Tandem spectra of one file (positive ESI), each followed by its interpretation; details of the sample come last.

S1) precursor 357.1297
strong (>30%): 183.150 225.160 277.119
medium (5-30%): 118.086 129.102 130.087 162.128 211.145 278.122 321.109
Mass differences fit 2 H2O to 321.109. Formula candidates: C15H21N2O8+ (95% of fragment height). The first would be C15H20N2O8 as [M+H]+. If C15H21N2O8+: assigned ions: 321.109 C15H17N2O6+, 277.119 C14H17N2O4+, 225.160 C12H21N2O2+, 211.145 C11H19N2O2+, 162.128 C11H16N+, 130.087 C6H12NO2+, 118.086 C5H12NO2+. Elutes at 82 s.

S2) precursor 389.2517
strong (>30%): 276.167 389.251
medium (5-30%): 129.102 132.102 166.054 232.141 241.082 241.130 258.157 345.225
Ion C16H33N6O5+, likely [M+H]+ of C16H32N6O5; structure open. Likely class: Polypeptides. Estimated probability 0.74. Elutes at 82 s.
Assigned peaks: m/z 132.102 C6H14NO2+ | m/z 166.054 C11H6N2+• | m/z 232.141 C8H18N5O3+ loss of C8H15NO2 | m/z 241.130 C10H17N4O3+ loss of C6H16N2O2 | m/z 258.157 C10H20N5O3+ loss of C6H13NO2 | m/z 276.167 C10H22N5O4+ loss of C6H11NO | m/z 345.225 C14H29N6O4+ loss of C2H4O | m/z 389.251 precursor

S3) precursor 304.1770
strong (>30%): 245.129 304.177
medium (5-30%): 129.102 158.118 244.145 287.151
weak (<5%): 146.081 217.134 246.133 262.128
[M+H]+ of C15H21N5O2; a weak lead is N=C(N)NCCCC1NC(=O)C(Cc2ccccc2)NC1=O or something close to it. Likely class: Carboxylic acids and derivatives. Estimated probability 0.63. Elutes at 83 s.
Assigned peaks: m/z 158.118 C8H16NO2+ loss of C7H6N4 | m/z 217.134 C13H17N2O+ loss of C2H5N3O | m/z 244.145 C14H18N3O+ loss of CH4N2O | m/z 245.129 C14H17N2O2+ loss of CH5N3 | m/z 287.151 C15H19N4O2+ loss of NH3 | m/z 304.177 precursor
Possible structures for C15H21N5O2 [M+H]+ (probability): N=C(N)NCCCC1NC(=O)C(Cc2ccccc2)NC1=O (0.63) | something else (0.37)

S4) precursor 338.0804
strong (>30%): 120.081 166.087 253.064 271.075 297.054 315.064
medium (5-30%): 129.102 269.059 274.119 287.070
Low-mass fragments fit 166.087 C9H12NO2+. Elutes at 89 s.

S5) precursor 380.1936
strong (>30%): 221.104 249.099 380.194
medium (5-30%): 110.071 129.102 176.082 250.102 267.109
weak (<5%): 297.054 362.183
Best ion formula, uncertain: C17H26N5O5+. Estimated probability 0.80. Elutes at 97 s.
Assigned peaks: m/z 110.071 C5H8N3+ | m/z 176.082 C9H10N3O+ | m/z 221.104 C10H13N4O2+ loss of C7H13NO3 | m/z 249.099 C11H13N4O3+ loss of C6H13NO2 | m/z 267.109 C11H15N4O4+ loss of C6H11NO | m/z 362.183 C17H24N5O4+ loss of H2O | m/z 380.194 precursor

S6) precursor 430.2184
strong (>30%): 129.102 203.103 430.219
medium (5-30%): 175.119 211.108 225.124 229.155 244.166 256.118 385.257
Best ion formula, uncertain: C19H32N3O8+. Estimated probability 0.56. Elutes at 97 s.
Assigned peaks: m/z 203.103 C8H15N2O4+ | m/z 211.108 C10H15N2O3+ | m/z 225.124 C11H17N2O3+ | m/z 229.155 C11H21N2O3+ | m/z 244.166 C11H22N3O3+ loss of C8H10O5 | m/z 256.118 C12H18NO5+ loss of C7H14N2O3 | m/z 430.219 precursor

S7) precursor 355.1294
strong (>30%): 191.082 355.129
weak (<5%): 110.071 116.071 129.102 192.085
Best ion formula, uncertain: C14H24N2NaO5S+. Another ion of the same compound would help confirm this. Estimated probability 0.68. Elutes at 98 s.
Assigned peaks: m/z 191.082 C10H11N2O2+ loss of C4H13NaO3S | m/z 355.129 precursor

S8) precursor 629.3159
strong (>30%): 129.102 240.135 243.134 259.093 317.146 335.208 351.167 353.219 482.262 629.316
Ion C27H45N6O11+, likely [M+H]+ of C27H44N6O11; structure open. Estimated probability 0.82. Elutes at 99 s.
Assigned peaks: m/z 240.135 C11H18N3O3+ | m/z 243.134 C11H19N2O4+ | m/z 335.208 C17H27N4O3+ | m/z 351.167 C16H23N4O5+ | m/z 353.219 C17H29N4O4+ | m/z 629.316 precursor

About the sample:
Organism or sample type: Streptomyces sp. BK215
Acquired on: Q Exactive
Preparation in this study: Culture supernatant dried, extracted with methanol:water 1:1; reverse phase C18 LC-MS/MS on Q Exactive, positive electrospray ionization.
Strain: Streptomyces sp. BK215
Extract: methanol-water (1:1)
Medium: R2A
Method: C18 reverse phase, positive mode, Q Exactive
Material: culture supernatant
Study: Populus trees 153 microbial isolates
MassIVE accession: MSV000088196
